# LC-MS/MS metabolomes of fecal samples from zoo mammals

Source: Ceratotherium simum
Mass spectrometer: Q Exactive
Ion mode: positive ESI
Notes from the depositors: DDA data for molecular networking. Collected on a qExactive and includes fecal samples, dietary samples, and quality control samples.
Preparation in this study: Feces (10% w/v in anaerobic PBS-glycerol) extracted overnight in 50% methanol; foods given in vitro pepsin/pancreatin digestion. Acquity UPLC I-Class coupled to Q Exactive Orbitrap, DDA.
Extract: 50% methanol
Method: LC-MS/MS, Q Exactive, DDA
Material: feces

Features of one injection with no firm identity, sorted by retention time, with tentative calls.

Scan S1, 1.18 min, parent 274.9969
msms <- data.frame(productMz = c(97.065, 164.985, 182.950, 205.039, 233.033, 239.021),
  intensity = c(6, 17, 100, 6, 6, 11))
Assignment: Likely inorganic or metal-containing ion. (p = 0.80)

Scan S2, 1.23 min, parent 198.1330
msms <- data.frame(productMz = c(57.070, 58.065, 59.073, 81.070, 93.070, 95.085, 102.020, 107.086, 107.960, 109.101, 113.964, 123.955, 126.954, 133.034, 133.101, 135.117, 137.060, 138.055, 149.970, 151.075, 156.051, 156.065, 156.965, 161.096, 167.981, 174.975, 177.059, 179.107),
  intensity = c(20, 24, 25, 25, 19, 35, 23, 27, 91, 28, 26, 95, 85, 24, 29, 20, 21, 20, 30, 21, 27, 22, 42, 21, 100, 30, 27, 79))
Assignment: Tentative composition C7H20NO5+. Another ion of the same compound would help confirm this. Much of the strong signal is not assigned to this ion.

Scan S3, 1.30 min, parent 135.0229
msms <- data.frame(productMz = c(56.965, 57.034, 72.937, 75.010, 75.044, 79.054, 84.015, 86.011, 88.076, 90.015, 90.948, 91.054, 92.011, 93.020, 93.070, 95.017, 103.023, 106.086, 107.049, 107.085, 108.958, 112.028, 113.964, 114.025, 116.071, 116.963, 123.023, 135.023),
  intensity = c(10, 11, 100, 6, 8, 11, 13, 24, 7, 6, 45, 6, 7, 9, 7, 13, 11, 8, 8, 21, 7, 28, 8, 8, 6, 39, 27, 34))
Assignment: Low-mass fragments fit 75.044 C3H7O2+, 57.034 C3H5O+.

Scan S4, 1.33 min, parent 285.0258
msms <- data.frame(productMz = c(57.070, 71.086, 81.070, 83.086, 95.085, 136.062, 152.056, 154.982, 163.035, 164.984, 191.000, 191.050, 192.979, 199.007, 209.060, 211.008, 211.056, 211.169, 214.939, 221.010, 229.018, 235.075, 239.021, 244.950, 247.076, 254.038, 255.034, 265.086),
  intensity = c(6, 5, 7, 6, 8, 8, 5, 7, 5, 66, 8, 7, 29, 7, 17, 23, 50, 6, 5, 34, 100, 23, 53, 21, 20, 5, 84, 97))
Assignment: Losses from the precursor: CH2O2 to 239.021, CH2O2 + H2O to 221.010. Low-mass fragments fit 136.062 C5H6N5+, 83.086 C6H11+, 81.070 C6H9+, 71.086 C5H11+, 57.070 C4H9+.

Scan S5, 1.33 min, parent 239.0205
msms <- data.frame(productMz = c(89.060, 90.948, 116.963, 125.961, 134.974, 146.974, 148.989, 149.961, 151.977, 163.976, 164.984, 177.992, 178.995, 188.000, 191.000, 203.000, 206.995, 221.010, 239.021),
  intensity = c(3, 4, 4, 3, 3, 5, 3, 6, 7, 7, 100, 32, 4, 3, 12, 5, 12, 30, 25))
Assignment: Probably not a sample metabolite as such: iron adduct ion, FeC6H15O6+. (p = 0.93)

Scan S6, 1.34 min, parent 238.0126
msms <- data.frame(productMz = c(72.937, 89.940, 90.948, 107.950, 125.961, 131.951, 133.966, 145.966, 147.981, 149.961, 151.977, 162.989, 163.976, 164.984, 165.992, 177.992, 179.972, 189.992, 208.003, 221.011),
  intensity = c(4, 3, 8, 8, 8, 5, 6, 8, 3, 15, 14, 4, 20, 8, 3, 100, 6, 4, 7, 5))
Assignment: Likely inorganic or metal-containing ion. (p = 0.80)

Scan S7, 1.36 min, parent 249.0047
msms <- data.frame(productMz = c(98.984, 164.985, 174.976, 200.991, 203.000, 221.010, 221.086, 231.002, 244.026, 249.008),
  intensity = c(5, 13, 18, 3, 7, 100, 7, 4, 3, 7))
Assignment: Formula candidates: C8H9O7S+ (score 0.14, explains 40%). Losses from the precursor: CO to 221.010.

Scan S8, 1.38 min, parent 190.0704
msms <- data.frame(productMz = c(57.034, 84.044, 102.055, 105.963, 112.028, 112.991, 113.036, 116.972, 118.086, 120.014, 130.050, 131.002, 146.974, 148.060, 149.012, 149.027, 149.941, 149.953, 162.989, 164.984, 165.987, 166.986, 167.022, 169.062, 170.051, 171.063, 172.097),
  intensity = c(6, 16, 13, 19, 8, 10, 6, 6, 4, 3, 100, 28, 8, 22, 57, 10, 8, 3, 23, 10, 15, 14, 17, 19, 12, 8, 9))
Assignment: [M+H]+ of C7H11NO5; a weak lead is N-acetyl-dl-glutamic acid, CC(=O)NC(CCC(=O)O)C(=O)O or something close to it. Much of the strong signal is not assigned to this ion.

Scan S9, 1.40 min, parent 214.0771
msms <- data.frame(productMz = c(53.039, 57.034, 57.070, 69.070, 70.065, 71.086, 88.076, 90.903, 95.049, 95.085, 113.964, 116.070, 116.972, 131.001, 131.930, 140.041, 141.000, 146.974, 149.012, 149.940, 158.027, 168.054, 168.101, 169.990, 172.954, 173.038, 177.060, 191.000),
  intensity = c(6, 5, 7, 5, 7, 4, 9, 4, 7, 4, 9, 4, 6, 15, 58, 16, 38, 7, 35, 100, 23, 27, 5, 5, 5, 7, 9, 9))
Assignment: Not annotated.

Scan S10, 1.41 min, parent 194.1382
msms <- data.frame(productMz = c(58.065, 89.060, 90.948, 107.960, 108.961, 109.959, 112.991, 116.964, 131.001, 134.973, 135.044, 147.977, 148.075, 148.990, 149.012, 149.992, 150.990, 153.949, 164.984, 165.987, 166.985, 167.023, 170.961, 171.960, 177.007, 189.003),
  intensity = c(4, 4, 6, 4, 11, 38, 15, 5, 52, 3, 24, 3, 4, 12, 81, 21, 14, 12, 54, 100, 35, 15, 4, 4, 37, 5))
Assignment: Tentative composition C8H20NO4+. Another ion of the same compound would help confirm this. Much of the strong signal is not assigned to this ion.

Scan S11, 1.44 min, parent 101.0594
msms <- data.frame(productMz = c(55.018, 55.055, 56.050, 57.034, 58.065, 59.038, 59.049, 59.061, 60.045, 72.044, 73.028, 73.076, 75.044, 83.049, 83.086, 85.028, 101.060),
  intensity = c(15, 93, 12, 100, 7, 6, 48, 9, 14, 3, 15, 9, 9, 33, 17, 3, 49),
  label = c("C3H3O+ (loss of C2H6O)", "C4H7+ (loss of CH2O2)", NA, "C3H5O+ (loss of C2H4O)", NA, NA, "C3H7O+ (loss of C2H2O)", NA, NA, NA, "C3H5O2+ (loss of C2H4)", NA, "C3H7O2+ (loss of C2H2)", "C5H7O+ (loss of H2O)", NA, NA, "C5H9O2+ (precursor)"))
Assignment: Ion C5H9O2+, likely [M+H]+ of C5H8O2; structure open. (p = 0.84).
Candidates, with the chance of each: 3-Hydroxy-2-methyl-[S-(R,R)]-butanoic acid, CC(O)C(C)C(=O)O as [M+H-H2O]+ (0.07); 5-valerolactone, O=C1CCCCO1 as [M+H]+ (0.05); CCC(=O)C(C)=O as [M+H]+ (0.04); Coffee furanone, CC1OCCC1=O as [M+H]+ (0.03); other (0.81)

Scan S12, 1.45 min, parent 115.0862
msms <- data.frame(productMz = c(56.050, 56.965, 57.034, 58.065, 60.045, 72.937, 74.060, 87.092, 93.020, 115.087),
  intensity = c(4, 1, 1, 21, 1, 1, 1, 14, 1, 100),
  label = c("C3H6N+ (loss of C2H5NO)", NA, "C3H5O+ (loss of C2H6N2)", "C3H8N+ (loss of C2H3NO)", "C2H6NO+ (loss of C3H5N)", NA, "C3H8NO+ (loss of C2H3N)", "C4H11N2+ (loss of CO)", NA, "C5H11N2O+ (precursor)"))
Assignment: Tentatively 1,3-Dimethyl-2-imidazolidinone, CN1CCN(C)C1=O (C5H10N2O, [M+H]+). (p = 0.67).
Candidates for C5H10N2O [M+H]+, with the chance of each: 1,3-Dimethyl-2-imidazolidinone, CN1CCN(C)C1=O (0.67); 1-methylpiperazin-2-one, CN1CCNCC1=O (0.07); other (0.26)

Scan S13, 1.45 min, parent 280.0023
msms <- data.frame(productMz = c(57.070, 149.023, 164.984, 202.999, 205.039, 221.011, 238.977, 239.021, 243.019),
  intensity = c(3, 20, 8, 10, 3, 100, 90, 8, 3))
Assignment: Formula candidates: C11H8ClN3O2P+ (score 0.13, explains 65%).

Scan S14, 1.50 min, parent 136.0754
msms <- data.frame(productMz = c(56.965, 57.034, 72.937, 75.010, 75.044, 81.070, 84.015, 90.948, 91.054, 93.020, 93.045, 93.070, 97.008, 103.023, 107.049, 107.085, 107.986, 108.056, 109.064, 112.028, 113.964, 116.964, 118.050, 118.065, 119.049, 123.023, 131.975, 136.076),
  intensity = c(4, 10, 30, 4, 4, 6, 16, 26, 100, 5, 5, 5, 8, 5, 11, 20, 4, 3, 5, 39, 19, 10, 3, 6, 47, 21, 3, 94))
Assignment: Composition C8H10NO+; not identified further.

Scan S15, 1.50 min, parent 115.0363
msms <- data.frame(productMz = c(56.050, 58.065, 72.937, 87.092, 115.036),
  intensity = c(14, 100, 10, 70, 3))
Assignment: No confident match or formula.

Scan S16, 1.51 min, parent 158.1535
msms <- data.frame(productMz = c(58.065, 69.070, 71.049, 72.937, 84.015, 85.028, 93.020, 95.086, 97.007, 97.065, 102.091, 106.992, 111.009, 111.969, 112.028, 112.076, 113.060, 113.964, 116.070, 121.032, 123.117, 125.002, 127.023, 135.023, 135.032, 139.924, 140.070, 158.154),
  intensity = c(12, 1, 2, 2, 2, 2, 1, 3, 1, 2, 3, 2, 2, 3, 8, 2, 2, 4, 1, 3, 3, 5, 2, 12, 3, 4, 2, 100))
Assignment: Tentative composition C9H20NO+. A better scan would help confirm this.

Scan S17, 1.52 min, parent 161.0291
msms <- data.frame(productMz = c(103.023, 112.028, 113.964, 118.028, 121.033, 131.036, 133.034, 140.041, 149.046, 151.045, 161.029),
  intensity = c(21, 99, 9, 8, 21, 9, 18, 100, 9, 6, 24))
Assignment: Probably not a sample metabolite as such: magnesium adduct ion, MgC5H8NO2Na+. (p = 0.67)

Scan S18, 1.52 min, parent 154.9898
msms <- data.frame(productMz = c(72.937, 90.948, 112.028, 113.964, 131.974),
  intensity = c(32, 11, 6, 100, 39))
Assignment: Likely inorganic or metal-containing ion. (p = 0.80)

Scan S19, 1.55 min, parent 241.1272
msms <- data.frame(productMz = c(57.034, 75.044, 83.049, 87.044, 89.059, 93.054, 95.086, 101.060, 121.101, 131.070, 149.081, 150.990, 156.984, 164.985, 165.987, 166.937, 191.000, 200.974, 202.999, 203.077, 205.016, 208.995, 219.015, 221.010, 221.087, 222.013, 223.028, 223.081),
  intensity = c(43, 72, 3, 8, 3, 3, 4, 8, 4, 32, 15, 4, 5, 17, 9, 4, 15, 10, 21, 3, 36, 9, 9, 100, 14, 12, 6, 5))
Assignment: Ion C9H21O7+, likely [M+H]+ of C9H20O7; structure open. Much of the strong signal is not assigned to this ion.
